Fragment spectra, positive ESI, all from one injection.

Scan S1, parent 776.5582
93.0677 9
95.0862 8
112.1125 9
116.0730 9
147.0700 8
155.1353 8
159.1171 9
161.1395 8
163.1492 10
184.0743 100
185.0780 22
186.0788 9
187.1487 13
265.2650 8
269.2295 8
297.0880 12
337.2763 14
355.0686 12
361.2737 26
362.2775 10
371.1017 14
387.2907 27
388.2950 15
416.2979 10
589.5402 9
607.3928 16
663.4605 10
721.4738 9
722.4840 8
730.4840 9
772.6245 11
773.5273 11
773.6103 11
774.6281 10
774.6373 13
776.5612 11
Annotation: Fragment formulas: 388.2950 C21H43NO3P+, 387.2907 C25H39O3+, 371.1017 C20H20O5P+, 361.2737 C23H37O3+. Tentative composition C45H79NO7P+. Likely class: Glycerophospholipids. It comes off at 10.9 min.

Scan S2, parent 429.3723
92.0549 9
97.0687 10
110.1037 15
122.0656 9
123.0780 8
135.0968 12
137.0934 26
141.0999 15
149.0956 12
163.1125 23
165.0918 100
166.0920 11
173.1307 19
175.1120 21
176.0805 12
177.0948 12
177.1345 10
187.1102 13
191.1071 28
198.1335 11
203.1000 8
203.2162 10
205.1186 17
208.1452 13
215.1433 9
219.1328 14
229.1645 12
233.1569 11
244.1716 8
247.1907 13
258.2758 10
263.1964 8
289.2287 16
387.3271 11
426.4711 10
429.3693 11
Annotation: Composition C29H49O2+; not identified further. It comes off at 12.1 min.

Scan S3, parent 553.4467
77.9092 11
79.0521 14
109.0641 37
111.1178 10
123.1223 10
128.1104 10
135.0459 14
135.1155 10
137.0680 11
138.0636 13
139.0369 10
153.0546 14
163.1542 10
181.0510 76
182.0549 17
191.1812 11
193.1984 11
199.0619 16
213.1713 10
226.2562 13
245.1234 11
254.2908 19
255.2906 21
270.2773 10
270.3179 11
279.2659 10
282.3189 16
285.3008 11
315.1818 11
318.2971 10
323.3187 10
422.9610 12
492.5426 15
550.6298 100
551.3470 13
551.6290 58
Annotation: Fragment formulas: 153.0546 C8H9O3+, 109.0641 C7H9O+. Tentative composition C33H61O6+. Some main peaks are unassigned, so the spectrum may be mixed. It comes off at 12.0 min.

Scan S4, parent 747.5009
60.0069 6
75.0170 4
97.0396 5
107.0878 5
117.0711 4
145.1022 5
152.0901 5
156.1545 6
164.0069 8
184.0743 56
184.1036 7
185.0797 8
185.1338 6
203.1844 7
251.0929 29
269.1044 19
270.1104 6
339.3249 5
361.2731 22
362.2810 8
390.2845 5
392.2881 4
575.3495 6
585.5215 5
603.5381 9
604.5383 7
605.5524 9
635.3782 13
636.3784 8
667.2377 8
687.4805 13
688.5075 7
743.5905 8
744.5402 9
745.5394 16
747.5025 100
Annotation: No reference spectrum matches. No confident formula. Precursor loses C2H4O2 to 687.4805. By mass alone: 97.0396 C4H5N2O+. It comes off at 11.5 min.

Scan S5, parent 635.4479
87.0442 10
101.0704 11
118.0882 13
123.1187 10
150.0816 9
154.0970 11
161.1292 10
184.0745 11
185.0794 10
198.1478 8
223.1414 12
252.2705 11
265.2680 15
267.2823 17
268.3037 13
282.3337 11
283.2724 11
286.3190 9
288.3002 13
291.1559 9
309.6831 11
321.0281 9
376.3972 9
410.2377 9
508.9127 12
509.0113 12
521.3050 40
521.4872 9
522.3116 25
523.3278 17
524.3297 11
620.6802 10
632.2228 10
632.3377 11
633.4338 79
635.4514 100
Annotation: Tentative composition C35H64NaO8+. This ion alone may not settle the call. It comes off at 11.1 min.

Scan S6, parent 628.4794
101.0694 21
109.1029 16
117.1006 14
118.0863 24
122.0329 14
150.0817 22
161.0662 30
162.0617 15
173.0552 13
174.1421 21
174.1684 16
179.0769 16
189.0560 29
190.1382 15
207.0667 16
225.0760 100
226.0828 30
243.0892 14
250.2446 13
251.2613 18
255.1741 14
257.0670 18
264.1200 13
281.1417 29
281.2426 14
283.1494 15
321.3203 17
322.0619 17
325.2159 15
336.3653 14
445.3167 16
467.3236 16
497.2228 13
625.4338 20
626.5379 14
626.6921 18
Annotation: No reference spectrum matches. No confident formula. By mass alone: 173.0552 C6H9N2O4+, 118.0863 C5H12NO2+. It comes off at 10.5 min.

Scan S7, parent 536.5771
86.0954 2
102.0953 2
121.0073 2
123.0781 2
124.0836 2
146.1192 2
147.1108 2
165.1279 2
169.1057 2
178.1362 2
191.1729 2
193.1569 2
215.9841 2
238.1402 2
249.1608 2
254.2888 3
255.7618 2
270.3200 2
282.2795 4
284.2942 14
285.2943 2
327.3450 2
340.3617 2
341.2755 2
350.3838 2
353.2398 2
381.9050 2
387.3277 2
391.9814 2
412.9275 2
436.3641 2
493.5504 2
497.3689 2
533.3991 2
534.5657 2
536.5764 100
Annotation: Main product ions: 284.2942 C18H38NO+, 282.2795 C18H36NO+, 86.0954 C5H12N+. Tentative composition C36H74NO+. It comes off at 10.8 min.

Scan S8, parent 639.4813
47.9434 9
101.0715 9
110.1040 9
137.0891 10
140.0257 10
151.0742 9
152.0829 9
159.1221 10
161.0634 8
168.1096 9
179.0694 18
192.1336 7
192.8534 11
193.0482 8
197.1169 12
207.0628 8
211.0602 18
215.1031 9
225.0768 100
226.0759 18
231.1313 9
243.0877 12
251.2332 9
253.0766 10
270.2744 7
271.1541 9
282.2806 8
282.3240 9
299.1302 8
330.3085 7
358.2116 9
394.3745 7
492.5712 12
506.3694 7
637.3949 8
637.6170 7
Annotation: Tentative composition C37H67O8+. This ion alone may not settle the call. It comes off at 11.7 min.

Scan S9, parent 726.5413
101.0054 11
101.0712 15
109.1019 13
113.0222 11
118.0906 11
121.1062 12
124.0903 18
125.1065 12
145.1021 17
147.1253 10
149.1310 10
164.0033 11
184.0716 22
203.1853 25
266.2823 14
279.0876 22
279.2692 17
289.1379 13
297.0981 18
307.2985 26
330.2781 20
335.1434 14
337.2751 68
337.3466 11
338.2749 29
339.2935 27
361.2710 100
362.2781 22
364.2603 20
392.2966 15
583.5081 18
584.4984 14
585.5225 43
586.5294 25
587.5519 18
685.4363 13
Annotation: Tentative composition C41H77NO7P+. Likely class: Glycerophospholipids. It comes off at 11.3 min.

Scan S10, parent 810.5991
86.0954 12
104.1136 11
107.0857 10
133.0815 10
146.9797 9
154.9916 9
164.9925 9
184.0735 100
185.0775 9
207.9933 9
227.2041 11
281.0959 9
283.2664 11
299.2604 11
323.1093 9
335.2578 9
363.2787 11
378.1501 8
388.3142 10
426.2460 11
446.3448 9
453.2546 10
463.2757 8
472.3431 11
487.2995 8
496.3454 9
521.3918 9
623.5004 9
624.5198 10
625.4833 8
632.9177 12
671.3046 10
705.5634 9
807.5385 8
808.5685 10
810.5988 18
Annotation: Likely formula C46H84NO8P ([M+H]+, ion C46H85NO8P+). Likely class: Glycerophospholipids. It comes off at 11.1 min.

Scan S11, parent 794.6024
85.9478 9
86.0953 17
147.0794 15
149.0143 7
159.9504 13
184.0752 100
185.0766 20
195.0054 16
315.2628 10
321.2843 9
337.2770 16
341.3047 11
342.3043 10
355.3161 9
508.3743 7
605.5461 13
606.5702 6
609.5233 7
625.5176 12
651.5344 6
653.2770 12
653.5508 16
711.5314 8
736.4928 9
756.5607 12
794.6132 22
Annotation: Fragments: 195.0054 C5H8O6P+, 86.0953 C5H12N+. Likely the lipid PC O-38:5 (C46H84NO7P, [M+H]+). It comes off at 12.2 min.

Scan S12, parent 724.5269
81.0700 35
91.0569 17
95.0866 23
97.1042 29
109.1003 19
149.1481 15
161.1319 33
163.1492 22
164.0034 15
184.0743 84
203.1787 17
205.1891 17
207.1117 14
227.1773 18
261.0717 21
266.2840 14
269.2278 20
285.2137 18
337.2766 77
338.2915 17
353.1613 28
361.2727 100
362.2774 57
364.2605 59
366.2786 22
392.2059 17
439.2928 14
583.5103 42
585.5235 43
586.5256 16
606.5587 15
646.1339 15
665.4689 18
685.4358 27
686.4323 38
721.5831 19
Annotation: Tentative composition C41H75NO7P+. Likely class: Glycerophospholipids. It comes off at 11.1 min.

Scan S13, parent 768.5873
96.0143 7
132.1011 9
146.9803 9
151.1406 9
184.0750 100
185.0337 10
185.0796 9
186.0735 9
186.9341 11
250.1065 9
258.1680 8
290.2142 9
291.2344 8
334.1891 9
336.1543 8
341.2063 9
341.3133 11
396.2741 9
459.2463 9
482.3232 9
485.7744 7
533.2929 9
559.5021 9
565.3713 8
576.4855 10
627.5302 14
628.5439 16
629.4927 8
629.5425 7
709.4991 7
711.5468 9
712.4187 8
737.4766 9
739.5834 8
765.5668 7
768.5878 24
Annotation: Assigned ions: 628.5439 C37H75NO4P+, 627.5302 C41H71O4+, 482.3232 C23H49NO7P+, 341.2063 C15H34O6P+, 250.1065 C13H16NO4+, 132.1011 C6H14NO2+. A weak lead: PC O-36:4, C44H83NO7P, [M]+. It comes off at 13.0 min.

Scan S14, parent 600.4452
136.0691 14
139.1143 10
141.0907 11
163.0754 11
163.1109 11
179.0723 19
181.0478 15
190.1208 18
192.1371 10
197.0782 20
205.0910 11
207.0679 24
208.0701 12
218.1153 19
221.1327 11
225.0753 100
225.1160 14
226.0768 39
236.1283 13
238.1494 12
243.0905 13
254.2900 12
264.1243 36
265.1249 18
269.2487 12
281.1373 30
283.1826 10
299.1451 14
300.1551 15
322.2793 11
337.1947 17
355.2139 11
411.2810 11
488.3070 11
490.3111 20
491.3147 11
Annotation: Tentative composition C33H62NO8+. This scan alone may not settle the call. It comes off at 10.6 min.

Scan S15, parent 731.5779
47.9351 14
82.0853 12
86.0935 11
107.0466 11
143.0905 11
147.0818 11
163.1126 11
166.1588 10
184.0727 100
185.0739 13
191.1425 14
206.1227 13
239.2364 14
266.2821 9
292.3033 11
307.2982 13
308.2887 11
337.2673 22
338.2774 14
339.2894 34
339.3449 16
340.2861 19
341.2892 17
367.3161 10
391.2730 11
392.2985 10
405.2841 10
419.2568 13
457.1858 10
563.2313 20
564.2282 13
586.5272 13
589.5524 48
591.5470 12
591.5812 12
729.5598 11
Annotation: Tentative composition C41H81NO7P+. The selected precursor is its M+1 isotope peak. It comes off at 12.2 min.

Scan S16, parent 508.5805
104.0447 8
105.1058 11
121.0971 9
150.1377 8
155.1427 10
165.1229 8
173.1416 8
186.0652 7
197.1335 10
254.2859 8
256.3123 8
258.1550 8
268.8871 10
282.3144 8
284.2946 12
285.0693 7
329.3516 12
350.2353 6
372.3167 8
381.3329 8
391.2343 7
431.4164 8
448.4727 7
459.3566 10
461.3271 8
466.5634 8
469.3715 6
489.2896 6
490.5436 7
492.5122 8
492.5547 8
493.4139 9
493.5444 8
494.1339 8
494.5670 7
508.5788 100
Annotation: Tentative composition C35H74N+. This scan alone may not settle the call. It comes off at 12.1 min.

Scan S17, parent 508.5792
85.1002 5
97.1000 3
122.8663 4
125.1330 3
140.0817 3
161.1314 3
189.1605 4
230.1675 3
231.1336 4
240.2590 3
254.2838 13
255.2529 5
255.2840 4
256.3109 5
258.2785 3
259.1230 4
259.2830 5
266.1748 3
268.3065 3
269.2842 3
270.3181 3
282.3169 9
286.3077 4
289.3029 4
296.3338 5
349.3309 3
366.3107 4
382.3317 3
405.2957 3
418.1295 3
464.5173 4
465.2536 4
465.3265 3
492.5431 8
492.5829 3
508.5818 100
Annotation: Tentative composition C35H74N+. This scan alone may not settle the call. It comes off at 13.1 min.

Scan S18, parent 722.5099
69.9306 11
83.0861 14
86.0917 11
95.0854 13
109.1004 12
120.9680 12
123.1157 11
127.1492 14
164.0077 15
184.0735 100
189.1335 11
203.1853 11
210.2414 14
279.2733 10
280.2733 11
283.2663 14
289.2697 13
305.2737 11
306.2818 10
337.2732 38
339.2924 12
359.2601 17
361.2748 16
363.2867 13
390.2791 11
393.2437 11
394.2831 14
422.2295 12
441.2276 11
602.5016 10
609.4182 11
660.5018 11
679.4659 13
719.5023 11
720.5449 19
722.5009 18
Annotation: Fragment formulas: 361.2748 C23H37O3+, 337.2732 C21H37O3+, 83.0861 C6H11+. Tentative composition C41H73NO7P+. Likely class: Glycerophospholipids. It comes off at 12.4 min.

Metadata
Organism listed for the study: Pseudomonas aeruginosa group
Mass spectrometer: maXis
Material: sputum (uncultured)
Health: cystic fibrosis
Study: WinCF pH Experiments
Tags: cystic fibrosis
